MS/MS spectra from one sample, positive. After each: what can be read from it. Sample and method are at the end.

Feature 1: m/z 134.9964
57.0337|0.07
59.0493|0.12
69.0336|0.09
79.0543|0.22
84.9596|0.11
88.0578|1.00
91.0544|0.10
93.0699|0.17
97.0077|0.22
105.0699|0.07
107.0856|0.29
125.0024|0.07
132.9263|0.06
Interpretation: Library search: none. No confident formula. It comes off at 10.5 min.

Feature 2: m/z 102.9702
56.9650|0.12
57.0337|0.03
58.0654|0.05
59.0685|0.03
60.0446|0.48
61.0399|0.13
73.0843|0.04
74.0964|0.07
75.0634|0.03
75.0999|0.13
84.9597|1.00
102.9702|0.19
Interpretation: Likely calcium adduct ion: CaC2H2NNa+. It comes off at 10.6 min.

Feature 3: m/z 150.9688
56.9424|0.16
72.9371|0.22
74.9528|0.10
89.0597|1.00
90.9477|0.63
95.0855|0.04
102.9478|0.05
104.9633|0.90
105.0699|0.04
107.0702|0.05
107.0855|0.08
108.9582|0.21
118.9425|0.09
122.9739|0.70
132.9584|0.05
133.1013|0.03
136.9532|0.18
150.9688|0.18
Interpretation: Likely inorganic or metal-containing ion. It comes off at 10.6 min.

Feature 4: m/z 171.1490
55.0545|0.09 [C4H7+ loss of C5H12N2O]
57.0701|0.06 [C4H9+ loss of C5H10N2O]
69.0699|0.10 [C5H9+ loss of C4H10N2O]
71.0490|0.05 [C4H7O+ loss of C5H12N2]
72.0444|0.53 [C3H6NO+ loss of C6H13N]
73.0285|0.07
79.0542|0.05 [C6H7+ loss of C3H12N2O]
83.0855|0.20 [C6H11+ loss of C3H8N2O]
89.0709|0.65 [C3H9N2O+ loss of C6H10]
93.0699|0.13 [C7H9+ loss of C2H10N2O]
107.0855|0.14 [C8H11+ loss of CH8N2O]
111.0441|0.06
111.0804|0.12 [C7H11O+ loss of C2H8N2]
125.0961|0.17 [C8H13O+ loss of CH6N2]
135.0804|0.07
153.0910|0.16
157.0176|0.06
171.1490|1.00 [precursor]
Interpretation: Tentatively 3-Cyclohexyl-1,1-dimethylurea, CN(C)C(=O)NC1CCCCC1 or a related isomer (C9H18N2O, [M+H]+). A better scan would help confirm this. It comes off at 10.8 min.
Candidates for C9H18N2O [M+H]+, with the chance of each: 3-Cyclohexyl-1,1-dimethylurea, CN(C)C(=O)NC1CCCCC1 (47%) | something else (53%)

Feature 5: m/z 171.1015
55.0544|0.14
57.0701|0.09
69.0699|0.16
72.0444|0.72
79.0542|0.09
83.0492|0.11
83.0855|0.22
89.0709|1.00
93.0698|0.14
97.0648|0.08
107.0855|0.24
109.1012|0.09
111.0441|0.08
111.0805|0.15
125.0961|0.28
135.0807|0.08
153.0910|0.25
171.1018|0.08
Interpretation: Ion C9H15O3+, likely [M+H]+ of C9H14O3; structure open. It comes off at 10.9 min.

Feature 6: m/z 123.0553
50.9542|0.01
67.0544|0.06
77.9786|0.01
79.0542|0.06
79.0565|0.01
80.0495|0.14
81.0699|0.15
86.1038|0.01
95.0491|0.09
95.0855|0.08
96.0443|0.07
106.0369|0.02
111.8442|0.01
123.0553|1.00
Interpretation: Ion C6H7N2O+, likely [M+H]+ of C6H6N2O; structure open. It comes off at 10.7 min.

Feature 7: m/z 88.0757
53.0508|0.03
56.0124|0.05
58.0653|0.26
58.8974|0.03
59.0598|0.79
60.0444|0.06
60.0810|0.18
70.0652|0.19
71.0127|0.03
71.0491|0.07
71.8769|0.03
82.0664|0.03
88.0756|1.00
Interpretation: Ion C4H10NO+, likely [M+H]+ of C4H9NO; structure open. It comes off at 10.7 min.

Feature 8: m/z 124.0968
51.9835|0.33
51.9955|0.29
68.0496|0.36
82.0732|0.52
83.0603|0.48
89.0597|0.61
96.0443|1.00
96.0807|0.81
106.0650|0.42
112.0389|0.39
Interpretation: Ion C4H14NO3+, likely [M+NH4]+ of C4H10O3; structure open. It comes off at 10.8 min.

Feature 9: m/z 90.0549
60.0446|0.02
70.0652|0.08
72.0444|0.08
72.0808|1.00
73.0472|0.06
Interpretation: The ion is C3H8NO2+. Possibly formed in the source. It comes off at 10.8 min.

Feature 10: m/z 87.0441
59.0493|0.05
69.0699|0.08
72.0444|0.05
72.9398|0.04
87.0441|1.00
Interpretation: Ion C4H7O2+, likely [M+H]+ of C4H6O2; structure open. It comes off at 10.9 min.

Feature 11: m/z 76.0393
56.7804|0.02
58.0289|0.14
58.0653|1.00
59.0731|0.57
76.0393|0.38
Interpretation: The ion is C2H6NO2+. Much of the strong signal is not assigned to this ion. It comes off at 10.8 min.

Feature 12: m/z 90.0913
70.0652|0.05
72.0444|0.13
72.0808|1.00 [C4H10N+ loss of H2O]
73.0471|0.05
90.0914|0.58 [precursor]
Interpretation: Tentatively Dimethylethanolamine, CN(C)CCO or a related isomer (C4H11NO, [M+H]+). Class: Organonitrogen compounds. It comes off at 10.9 min.
Candidates for C4H11NO [M+H]+, with the chance of each: Dimethylethanolamine, CN(C)CCO (44%) | something else (56%)

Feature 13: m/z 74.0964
58.0289|0.11
58.0653|1.00 [C3H8N+ loss of CH4]
59.0731|0.69
Interpretation: Ion C4H12N+, likely [M+H]+ of C4H11N; structure open. Class: Organonitrogen compounds. It comes off at 10.5 min.
Candidates, with the chance of each: N,N-Dimethylethylamine, CCN(C)C as [M+H]+ (30%) | Tetramethylammonium, C[N+](C)(C)C as [M]+ (13%) | Sec-Butylamine, CCC(C)N as [M+H]+ (12%) | Diethylamine, CCNCC as [M+H]+ (11%) | something else (34%)

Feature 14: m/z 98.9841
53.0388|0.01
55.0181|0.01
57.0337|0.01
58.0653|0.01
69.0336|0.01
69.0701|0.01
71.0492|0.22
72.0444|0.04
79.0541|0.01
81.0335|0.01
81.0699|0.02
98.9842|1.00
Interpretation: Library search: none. No confident formula. It comes off at 10.6 min.

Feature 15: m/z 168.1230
55.9347|0.15
71.9293|0.08
72.9371|0.06
89.0597|1.00 [C4H9O2+ loss of C2H9NO2]
89.9397|0.05
90.9478|0.11
91.9556|0.11
105.9347|0.26
107.0702|0.05 [C4H11O3+ loss of C2H7NO]
107.9504|0.06
108.0887|0.04
108.9583|0.05
119.9504|0.06
123.9454|0.31
125.9610|0.08
133.0856|0.08 [C6H13O3+ loss of H2O + NH3]
149.9611|0.28
151.0965|0.52 [C6H15O4+ loss of NH3]
Interpretation: Tentatively Triethylene glycol, OCCOCCOCCO or a related isomer (C6H14O4, [M+NH4]+). Class: Organooxygen compounds. It comes off at 10.7 min.
Candidates for C6H14O4 [M+NH4]+, with the chance of each: Triethylene glycol, OCCOCCOCCO (48%) | something else (52%)

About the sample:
Mass spectrometer: Q Exactive HF
Preparation in this study: Reverse phase Acquity HSS T3 column (2.1 x 150 mm, 1.8 um); A water with 0.1% formic acid, B methanol; Q Exactive HF, data dependent MS/MS, positive mode.
Sample: method: reverse phase, positive mode, data dependent acquisition, Q Exactive HF; run type: pooled QC
Data set: Komagataella phaffii metabolites RP MeOH
MassIVE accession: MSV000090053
